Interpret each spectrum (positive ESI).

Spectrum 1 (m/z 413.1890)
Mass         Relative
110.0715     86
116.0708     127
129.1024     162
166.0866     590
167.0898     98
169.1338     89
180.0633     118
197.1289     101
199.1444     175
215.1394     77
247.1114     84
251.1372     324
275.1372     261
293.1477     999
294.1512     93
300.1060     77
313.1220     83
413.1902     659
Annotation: Likely formula C17H30N2O8 ([M+Na]+, ion C17H30N2NaO8+). A better scan would help confirm this. RT 144 s.

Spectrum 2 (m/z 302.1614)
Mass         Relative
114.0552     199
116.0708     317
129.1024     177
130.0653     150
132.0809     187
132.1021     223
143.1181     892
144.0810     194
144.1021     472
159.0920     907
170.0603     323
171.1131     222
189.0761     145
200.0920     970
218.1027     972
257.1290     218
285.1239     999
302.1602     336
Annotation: Ion formula probably C14H24NO6+. A better scan would help confirm this. RT 145 s.

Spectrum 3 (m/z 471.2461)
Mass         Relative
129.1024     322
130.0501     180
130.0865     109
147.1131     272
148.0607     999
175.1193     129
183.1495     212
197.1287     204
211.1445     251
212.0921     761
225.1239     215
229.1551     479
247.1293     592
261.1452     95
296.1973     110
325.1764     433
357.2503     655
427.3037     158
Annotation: Assigned ions: 357.2503 C17H33N4O4+, 212.0921 C10H14NO4+, 148.0607 C5H10NO4+. Likely formula C21H34N4O8 ([M+H]+, ion C21H35N4O8+). RT 145 s.

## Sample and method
Organism: Pseudomonas sp. OV546
MS platform: Q Exactive
Material: culture supernatant
Method: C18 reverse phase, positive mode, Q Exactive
Medium: R2A
Extract: methanol-water (1:1)
Strain: Pseudomonas sp. OV546
Study: Populus trees 153 microbial isolates
Repository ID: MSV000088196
